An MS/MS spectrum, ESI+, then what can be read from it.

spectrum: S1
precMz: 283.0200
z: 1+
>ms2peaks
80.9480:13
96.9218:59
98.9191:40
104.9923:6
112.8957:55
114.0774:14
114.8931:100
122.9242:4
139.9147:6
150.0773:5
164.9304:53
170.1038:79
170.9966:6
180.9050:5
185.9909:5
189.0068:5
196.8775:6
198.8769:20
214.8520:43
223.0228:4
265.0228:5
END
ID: Likely inorganic or metal-containing ion. Eluted at 15 s.

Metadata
Organism or sample type: Homo sapiens
Instrument: Q Exactive
Study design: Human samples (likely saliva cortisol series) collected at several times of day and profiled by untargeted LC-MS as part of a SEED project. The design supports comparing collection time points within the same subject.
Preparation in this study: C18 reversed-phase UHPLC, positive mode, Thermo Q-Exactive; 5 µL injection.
Run details: method: C18 reversed-phase, positive mode, Q Exactive; time: 16:00
Study: SEED - - part 1 Jan 2018
